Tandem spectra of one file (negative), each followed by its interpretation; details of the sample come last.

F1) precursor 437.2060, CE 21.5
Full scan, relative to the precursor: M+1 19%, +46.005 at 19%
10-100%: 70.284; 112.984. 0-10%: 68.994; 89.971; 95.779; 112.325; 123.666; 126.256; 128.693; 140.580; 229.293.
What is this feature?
Best ion formula, uncertain: C23H30N2NaO5-. This ion alone may not settle the call. RT 1552 s.

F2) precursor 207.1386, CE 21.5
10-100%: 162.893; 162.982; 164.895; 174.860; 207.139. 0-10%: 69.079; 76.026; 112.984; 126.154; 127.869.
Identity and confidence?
Likely inorganic or metal-containing ion. Estimated probability 0.80. The spectrum may be mixed. RT 1552 s.

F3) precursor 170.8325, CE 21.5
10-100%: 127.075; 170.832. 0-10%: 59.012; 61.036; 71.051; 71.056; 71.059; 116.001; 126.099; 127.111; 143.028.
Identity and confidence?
Likely inorganic or metal-containing ion. This scan alone may not settle the call. Estimated probability 0.78. The spectrum may be mixed. RT 1552 s.

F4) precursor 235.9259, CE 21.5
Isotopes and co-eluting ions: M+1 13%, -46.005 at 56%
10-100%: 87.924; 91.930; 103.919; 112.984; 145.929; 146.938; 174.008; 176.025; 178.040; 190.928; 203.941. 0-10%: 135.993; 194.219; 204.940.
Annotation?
Likely inorganic or metal-containing ion. Estimated probability 0.80. RT 1553 s.

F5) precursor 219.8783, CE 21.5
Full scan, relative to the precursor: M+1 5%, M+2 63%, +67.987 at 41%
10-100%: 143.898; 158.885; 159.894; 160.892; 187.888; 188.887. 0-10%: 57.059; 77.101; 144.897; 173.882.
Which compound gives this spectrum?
Likely inorganic or metal-containing ion. Estimated probability 0.80. RT 1553 s.

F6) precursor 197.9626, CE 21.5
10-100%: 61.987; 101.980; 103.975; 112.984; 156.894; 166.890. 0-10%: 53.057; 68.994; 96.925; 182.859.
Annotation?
Likely inorganic or metal-containing ion. Estimated probability 0.80. RT 1554 s.

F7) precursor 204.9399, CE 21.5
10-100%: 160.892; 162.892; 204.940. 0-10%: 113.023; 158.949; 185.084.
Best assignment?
Likely inorganic or metal-containing ion. Estimated probability 0.80. RT 1554 s.

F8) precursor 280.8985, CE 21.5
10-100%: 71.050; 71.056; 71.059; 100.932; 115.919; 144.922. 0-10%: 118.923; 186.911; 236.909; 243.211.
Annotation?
Likely inorganic or metal-containing ion. Estimated probability 0.80. RT 1554 s.

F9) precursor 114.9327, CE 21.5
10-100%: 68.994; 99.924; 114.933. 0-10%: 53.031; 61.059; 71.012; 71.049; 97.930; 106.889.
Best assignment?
Likely inorganic or metal-containing ion. This scan alone may not settle the call. Estimated probability 0.78. RT 1555 s.

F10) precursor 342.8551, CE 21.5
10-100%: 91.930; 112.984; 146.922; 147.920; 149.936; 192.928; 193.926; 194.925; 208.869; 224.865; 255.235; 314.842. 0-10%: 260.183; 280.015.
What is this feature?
Likely inorganic or metal-containing ion. Estimated probability 0.80. RT 1555 s.

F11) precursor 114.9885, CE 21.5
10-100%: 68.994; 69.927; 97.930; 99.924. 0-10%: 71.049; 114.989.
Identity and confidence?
Likely inorganic or metal-containing ion. Estimated probability 0.80. The spectrum may be mixed. RT 1555 s.

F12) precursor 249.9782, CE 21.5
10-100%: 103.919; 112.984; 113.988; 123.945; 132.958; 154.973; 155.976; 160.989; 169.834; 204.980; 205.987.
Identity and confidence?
Likely inorganic or metal-containing ion. Estimated probability 0.80. The spectrum may be mixed. RT 1555 s.

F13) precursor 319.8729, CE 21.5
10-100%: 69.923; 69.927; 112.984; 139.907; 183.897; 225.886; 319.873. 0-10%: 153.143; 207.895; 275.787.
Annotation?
Likely inorganic or metal-containing ion. Estimated probability 0.80. RT 1555 s.

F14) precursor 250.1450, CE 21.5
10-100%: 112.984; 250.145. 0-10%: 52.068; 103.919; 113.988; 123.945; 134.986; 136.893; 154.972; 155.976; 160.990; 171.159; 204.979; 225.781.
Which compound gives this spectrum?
Likely inorganic or metal-containing ion. This scan alone may not settle the call. Estimated probability 0.78. The spectrum may be mixed. RT 1555 s.

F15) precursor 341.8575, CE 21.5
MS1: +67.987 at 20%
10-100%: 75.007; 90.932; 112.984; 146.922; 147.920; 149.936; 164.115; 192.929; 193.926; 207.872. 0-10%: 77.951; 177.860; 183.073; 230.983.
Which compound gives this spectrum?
Likely inorganic or metal-containing ion. Estimated probability 0.80. RT 1555 s.

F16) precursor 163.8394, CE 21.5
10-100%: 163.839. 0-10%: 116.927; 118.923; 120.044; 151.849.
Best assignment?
Likely inorganic or metal-containing ion. Estimated probability 0.65. RT 1555 s.

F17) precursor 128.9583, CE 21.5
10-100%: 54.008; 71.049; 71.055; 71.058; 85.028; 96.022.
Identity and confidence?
Likely inorganic or metal-containing ion. This scan alone may not settle the call. Estimated probability 0.78. The spectrum may be mixed. RT 1556 s.

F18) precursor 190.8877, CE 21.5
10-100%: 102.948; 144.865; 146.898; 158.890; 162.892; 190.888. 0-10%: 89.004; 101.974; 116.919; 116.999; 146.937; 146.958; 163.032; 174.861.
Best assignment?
Likely inorganic or metal-containing ion. Estimated probability 0.80. The spectrum may be mixed. RT 1556 s.

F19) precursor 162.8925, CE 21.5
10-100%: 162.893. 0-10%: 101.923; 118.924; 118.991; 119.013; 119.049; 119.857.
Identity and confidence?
Likely inorganic or metal-containing ion. This scan alone may not settle the call. Estimated probability 0.78. The spectrum may be mixed. RT 1557 s.

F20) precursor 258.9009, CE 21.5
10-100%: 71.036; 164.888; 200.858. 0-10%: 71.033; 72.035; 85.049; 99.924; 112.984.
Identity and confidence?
Likely inorganic or metal-containing ion. This scan alone may not settle the call. Estimated probability 0.78. RT 1557 s.

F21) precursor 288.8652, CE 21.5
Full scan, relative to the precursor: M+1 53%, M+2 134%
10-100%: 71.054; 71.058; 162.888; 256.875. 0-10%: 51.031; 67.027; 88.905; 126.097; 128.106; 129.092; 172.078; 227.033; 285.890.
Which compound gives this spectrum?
Likely inorganic or metal-containing ion. This scan alone may not settle the call. Estimated probability 0.78. RT 1557 s.

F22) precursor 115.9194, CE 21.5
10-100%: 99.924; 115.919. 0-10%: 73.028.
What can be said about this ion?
Likely inorganic or metal-containing ion. This scan alone may not settle the call. Estimated probability 0.78. RT 1558 s.

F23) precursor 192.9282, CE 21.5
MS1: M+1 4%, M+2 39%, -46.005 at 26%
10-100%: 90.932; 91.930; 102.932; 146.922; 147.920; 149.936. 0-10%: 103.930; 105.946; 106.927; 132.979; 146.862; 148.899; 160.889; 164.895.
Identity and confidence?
Likely inorganic or metal-containing ion. Estimated probability 0.80. RT 1558 s.

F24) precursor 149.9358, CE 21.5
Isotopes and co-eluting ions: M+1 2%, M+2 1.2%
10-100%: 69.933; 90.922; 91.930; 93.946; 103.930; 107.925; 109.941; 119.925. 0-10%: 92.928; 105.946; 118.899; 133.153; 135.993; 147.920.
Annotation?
Likely inorganic or metal-containing ion. Estimated probability 0.80. RT 1558 s.

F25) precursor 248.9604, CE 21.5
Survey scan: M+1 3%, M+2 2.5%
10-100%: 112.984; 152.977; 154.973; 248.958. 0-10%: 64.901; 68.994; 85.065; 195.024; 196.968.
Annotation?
Likely inorganic or metal-containing ion. Estimated probability 0.80. RT 1558 s.

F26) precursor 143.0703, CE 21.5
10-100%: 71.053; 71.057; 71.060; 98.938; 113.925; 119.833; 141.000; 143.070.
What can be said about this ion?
Likely inorganic or metal-containing ion. Estimated probability 0.80. The spectrum may be mixed. RT 1559 s.

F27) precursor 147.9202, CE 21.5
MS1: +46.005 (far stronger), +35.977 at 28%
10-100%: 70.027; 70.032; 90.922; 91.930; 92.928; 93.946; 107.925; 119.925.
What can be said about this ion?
Likely inorganic or metal-containing ion. Estimated probability 0.80. RT 1559 s.

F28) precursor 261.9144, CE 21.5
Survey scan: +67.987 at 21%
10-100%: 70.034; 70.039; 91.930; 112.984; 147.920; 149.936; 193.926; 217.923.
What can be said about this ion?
Likely inorganic or metal-containing ion. Estimated probability 0.80. RT 1559 s.

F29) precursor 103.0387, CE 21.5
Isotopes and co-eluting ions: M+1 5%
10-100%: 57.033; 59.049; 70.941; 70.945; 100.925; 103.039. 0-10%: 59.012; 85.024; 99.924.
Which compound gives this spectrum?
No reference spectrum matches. No confident formula. Precursor loses CO2 to 59.049, CH2O2 to 57.033. RT 1560 s.

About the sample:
Organism: Solanum lycopersicum
MS platform: Thermo Q Exactive Plus Orbitrap
This injection: treatment: control (no waterlogging); strain: Moneymaker; material: roots; extract: isopropanol/chloroform/methanol lipid extraction; method: C30 reversed phase, negative mode
Data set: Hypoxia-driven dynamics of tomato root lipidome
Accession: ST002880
